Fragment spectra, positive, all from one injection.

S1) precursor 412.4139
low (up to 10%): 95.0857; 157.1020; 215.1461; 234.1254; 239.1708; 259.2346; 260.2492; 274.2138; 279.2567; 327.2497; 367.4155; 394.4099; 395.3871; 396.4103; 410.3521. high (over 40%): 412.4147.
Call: Best ion formula, uncertain: C26H54NO2+. Elutes at 9.0 min.

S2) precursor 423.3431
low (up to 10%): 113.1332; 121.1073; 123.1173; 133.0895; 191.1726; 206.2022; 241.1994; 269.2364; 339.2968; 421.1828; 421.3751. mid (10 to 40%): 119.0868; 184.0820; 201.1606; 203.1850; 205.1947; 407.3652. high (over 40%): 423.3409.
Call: Low-mass fragments fit 123.1173 C9H15+, 113.1332 C8H17+. Elutes at 8.7 min.

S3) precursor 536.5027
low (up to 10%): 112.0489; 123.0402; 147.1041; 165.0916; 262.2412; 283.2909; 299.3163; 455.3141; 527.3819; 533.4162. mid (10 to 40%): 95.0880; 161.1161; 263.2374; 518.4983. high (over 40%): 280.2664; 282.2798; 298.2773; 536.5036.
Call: Best ion formula, uncertain: C34H66NO3+. Elutes at 8.7 min.

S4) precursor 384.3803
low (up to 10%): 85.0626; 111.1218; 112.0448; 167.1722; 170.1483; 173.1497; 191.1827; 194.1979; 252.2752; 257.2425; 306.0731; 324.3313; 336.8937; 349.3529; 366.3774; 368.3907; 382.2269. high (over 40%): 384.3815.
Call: Best ion formula, uncertain: C24H50NO2+. This scan alone may not settle the call. Elutes at 8.8 min.

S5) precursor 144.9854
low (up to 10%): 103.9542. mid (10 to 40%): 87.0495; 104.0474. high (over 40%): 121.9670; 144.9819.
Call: Reads as inorganic or metal-containing ion. This scan alone may not settle the call. Estimated probability 0.56. Elutes at 9.1 min.

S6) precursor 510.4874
mid (10 to 40%): 105.0712; 210.1133; 237.2475; 252.2693 [C17H34N+]; 254.2450; 282.2866; 292.3008 [C20H38N+]; 391.3484; 463.4514 [C31H59O2+]; 474.4626 [C32H60NO+]; 493.4831; 493.5094; 494.4849; 496.4878; 508.4086. high (over 40%): 236.2367 [C16H30N+]; 264.2684 [C18H34N+]; 492.4782 [C32H62NO2+].
Call: Tentatively the lipid Cer 32:1;O2 (C32H63NO3, [M+H]+). Estimated probability 0.50. Elutes at 9.1 min.

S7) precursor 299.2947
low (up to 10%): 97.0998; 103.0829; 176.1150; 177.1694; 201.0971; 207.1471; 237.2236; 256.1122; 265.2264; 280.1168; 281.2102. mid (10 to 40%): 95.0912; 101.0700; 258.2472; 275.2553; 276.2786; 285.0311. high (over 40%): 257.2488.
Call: Ion C19H39O2+, likely [M+H]+ of C19H38O2; structure open. Elutes at 8.8 min.

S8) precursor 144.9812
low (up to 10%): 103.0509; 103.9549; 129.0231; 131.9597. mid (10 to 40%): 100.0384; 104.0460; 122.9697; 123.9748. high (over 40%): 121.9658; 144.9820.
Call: Best ion formula, uncertain: C2H7ClO3P+. This scan alone may not settle the call. Much of the strong signal is not assigned to this ion. Elutes at 8.9 min.

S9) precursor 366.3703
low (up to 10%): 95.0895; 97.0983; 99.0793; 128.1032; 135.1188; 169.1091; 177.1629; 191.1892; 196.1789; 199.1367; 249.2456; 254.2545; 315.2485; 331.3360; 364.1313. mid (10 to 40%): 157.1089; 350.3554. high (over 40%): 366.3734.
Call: Best ion formula, uncertain: C24H48NO+. This scan alone may not settle the call. Elutes at 8.8 min.

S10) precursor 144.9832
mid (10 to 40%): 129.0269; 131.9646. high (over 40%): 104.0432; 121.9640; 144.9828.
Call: Best ion formula, uncertain: C5H2N2NaS+. This scan alone may not settle the call. Much of the strong signal is not assigned to this ion. Elutes at 9.1 min.

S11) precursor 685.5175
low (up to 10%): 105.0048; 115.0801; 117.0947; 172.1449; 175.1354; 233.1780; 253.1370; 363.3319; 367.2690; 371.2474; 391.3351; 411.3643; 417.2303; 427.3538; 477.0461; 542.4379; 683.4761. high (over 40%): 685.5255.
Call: Not annotated. Elutes at 9.0 min.

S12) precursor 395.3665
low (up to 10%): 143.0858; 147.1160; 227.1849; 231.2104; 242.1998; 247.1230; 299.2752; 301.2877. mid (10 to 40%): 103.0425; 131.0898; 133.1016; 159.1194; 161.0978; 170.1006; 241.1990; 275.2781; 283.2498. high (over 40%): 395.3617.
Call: Best ion formula, uncertain: C27H48Na+. This scan alone may not settle the call. Much of the strong signal is not assigned to this ion. Elutes at 9.2 min.

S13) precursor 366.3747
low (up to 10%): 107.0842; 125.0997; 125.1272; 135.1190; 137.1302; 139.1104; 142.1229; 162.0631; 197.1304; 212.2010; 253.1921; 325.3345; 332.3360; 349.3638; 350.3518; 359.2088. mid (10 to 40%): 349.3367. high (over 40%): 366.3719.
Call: Best ion formula, uncertain: C24H48NO+. This scan alone may not settle the call. Elutes at 8.8 min.

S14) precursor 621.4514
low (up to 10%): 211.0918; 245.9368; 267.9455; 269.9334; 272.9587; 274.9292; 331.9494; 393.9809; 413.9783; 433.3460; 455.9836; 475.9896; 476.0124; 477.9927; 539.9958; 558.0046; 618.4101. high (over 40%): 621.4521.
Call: Best ion formula, uncertain: C38H62NaO5+. This ion alone may not settle the call. Elutes at 9.0 min.

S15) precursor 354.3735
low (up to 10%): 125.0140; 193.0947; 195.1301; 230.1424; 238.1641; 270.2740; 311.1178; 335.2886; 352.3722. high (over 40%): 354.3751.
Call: Best ion formula, uncertain: C23H48NO+. This scan alone may not settle the call. Elutes at 9.1 min.

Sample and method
Organism or sample type: Homo sapiens
Instrument: maXis
Preparation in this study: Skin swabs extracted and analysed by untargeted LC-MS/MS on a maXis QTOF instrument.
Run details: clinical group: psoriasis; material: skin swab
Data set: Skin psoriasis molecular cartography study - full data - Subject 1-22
